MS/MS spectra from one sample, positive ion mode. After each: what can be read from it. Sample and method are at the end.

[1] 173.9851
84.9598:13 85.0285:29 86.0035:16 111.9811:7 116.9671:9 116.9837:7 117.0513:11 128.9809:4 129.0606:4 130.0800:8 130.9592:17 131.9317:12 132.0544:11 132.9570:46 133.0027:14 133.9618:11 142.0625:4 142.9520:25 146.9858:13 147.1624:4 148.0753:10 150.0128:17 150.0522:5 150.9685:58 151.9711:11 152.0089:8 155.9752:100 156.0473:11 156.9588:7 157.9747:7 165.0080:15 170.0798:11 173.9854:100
Ion formula probably C5H4NO4S+. A better scan would help confirm this. Retention time: 1.8 min.

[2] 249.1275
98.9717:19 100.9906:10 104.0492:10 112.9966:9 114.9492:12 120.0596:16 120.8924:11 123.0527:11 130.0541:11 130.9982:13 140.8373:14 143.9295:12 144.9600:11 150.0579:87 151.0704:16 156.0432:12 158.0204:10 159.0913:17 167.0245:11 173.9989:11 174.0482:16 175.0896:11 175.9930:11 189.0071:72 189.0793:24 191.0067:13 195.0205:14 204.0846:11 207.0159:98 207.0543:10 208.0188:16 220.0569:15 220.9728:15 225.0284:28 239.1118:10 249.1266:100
No confident match or formula. Retention time: 1.8 min.

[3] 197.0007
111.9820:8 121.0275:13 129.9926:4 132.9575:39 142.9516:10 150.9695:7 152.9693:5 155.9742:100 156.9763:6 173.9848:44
Reads as inorganic or metal-containing ion. Retention time: 1.8 min.

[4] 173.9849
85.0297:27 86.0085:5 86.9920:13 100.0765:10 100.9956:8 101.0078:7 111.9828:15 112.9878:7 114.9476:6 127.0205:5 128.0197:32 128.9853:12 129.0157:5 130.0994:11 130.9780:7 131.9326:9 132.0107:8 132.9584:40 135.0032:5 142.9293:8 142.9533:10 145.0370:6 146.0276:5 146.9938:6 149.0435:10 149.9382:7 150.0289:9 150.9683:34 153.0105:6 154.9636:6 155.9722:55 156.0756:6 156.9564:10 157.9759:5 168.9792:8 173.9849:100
Ion formula probably C5H4NO4S+. A better scan would help confirm this. Retention time: 1.8 min.

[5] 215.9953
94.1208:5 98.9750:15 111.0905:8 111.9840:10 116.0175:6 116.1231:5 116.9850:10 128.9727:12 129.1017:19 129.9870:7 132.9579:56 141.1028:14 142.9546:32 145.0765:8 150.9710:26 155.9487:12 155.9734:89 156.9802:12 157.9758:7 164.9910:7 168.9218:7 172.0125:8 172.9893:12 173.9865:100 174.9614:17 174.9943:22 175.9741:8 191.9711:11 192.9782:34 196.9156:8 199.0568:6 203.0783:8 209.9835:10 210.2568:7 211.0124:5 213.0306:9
Reads as inorganic or metal-containing ion. Retention time: 1.8 min.

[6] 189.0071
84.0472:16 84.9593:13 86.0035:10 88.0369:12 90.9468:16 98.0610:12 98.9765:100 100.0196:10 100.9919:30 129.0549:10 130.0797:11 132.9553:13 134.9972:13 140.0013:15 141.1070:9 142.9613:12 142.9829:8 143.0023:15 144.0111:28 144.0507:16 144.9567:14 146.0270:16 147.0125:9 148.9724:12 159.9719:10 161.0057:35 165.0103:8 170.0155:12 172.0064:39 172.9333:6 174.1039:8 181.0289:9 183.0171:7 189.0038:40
Ion formula probably C6H6ClN2O3+. A better scan would help confirm this. Some main peaks are unassigned, so the spectrum may be mixed. Retention time: 1.9 min.

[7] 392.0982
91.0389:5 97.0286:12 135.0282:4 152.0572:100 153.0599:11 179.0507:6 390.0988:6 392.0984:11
Low-mass fragments fit 97.0286 C5H5O2+, 91.0389 C3H7O3+. Retention time: 1.9 min.

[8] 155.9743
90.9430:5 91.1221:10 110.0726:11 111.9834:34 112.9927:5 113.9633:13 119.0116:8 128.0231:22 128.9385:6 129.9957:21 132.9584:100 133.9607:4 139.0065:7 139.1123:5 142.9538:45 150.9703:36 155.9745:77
Reads as inorganic or metal-containing ion. Retention time: 1.9 min.

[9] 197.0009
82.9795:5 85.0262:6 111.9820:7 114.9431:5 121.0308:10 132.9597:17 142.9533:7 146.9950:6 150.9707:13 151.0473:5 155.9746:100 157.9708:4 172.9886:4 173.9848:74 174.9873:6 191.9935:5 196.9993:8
Reads as inorganic or metal-containing ion. Retention time: 1.9 min.

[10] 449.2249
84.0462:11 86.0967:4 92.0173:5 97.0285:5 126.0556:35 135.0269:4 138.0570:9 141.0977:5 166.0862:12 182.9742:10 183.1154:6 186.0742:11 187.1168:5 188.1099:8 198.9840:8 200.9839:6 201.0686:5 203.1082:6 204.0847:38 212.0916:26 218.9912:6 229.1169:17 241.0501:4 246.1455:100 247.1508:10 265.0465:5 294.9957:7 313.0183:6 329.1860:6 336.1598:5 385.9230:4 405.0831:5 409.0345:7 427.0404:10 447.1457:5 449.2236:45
C18H33N4O9+; most likely C18H32N4O9 as [M+H]+. No structure assigned. Retention time: 1.9 min.
Possible structures for C18H32N4O9 [M+H]+ (probability): CCC(C)C(NC(=O)C(N)CC(=O)NC1OC(CO)C(O)C(O)C1NC(C)=O)C(=O)O (in silico) 0.06; CC(=O)NC1C(NC(=O)CC(NC(=O)C(N)CC(C)C)C(=O)O)OC(CO)C(O)C1O (in silico) 0.05; CC(=O)NC1C(NC(=O)CC(N)C(=O)NC(CC(C)C)C(=O)O)OC(CO)C(O)C1O (in silico) 0.03; none of these 0.86
Fragment ions: 449.2236: C18H33N4O9+ precursor; 246.1455: C10H20N3O4+; 212.0916: C10H14NO4+; 198.9840: C2H3N2O9+; 186.0742: C6H10N4O3+•; 166.0862: C9H12NO2+; 126.0556: C6H8NO2+; 97.0285: C5H5O2+; 86.0967: C5H12N+

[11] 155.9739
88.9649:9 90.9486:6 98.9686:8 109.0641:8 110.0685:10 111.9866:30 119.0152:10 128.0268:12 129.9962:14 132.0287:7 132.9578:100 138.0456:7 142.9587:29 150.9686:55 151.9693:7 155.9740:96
Reads as inorganic or metal-containing ion. Retention time: 1.9 min.

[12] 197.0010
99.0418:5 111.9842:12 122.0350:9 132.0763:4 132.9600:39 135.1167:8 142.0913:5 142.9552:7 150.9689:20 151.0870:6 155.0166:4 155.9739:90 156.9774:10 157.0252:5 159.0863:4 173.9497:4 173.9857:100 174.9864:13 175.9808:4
Reads as inorganic or metal-containing ion. Retention time: 1.9 min.

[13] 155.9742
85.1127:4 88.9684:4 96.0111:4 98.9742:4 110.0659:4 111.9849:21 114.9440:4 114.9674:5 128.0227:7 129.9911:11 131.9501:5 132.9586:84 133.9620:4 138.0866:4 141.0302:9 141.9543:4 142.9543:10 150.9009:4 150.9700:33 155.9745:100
Reads as inorganic or metal-containing ion. Retention time: 1.9 min.

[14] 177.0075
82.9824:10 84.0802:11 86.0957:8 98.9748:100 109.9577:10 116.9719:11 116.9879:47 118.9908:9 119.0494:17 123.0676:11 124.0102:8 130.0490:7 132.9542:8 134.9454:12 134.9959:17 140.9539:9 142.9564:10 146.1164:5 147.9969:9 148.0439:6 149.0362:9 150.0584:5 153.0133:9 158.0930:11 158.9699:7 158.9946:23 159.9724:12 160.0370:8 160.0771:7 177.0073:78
Reads as inorganic or metal-containing ion. A better scan would help confirm this. Retention time: 1.9 min.

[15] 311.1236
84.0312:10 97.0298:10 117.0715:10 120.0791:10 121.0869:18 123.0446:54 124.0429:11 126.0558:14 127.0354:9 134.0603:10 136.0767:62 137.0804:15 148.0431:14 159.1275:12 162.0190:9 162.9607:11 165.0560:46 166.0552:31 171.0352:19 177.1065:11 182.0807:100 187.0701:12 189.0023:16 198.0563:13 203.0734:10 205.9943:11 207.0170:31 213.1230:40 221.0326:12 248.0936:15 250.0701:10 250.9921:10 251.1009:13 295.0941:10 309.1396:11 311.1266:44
[M+H]+ of C14H18N2O6; probably Glutamyltyrosine, NC(CCC(=O)NC(Cc1ccc(O)cc1)C(=O)O)C(=O)O or a near isomer. Retention time: 2.0 min.
Possible structures for C14H18N2O6 [M+H]+ (probability): Glutamyltyrosine, NC(CCC(=O)NC(Cc1ccc(O)cc1)C(=O)O)C(=O)O 0.23; alpha-Glutamyl-Tyrosine, NC(CCC(=O)O)C(=O)NC(Cc1ccc(O)cc1)C(=O)O 0.06; none of these 0.71
Fragment ions: 311.1266: C14H19N2O6+ precursor; 295.0941: C13H15N2O6+ loss of CH4; 250.0701: C12H12NO5+ loss of C2H7NO; 221.0326: C10H7NO5+•; 213.1230: C10H17N2O3+ loss of C4H2O3; 207.0170: C9H5NO5+•; 182.0807: C9H12NO3+; 136.0767: C8H10NO+; 134.0603: C8H8NO+; 126.0558: C6H8NO2+; 123.0446: C7H7O2+; 121.0869: C5H13O3+

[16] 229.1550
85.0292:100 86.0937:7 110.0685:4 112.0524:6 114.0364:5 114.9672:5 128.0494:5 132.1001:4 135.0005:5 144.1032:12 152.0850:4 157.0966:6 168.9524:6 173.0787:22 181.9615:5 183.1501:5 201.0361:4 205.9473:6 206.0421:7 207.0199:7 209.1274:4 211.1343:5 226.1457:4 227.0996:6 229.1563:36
Ion formula probably C11H21N2O3+. Retention time: 2.0 min.
Fragment ions: 229.1563: C11H21N2O3+ precursor; 183.1501: C10H19N2O+ loss of CH2O2; 157.0966: C7H13N2O2+ loss of C4H8O; 85.0292: C4H5O2+

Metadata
Acquired on: maXis
Sample metadata: run type: pooled QC
Study: CalTech murine model autism study
Tags: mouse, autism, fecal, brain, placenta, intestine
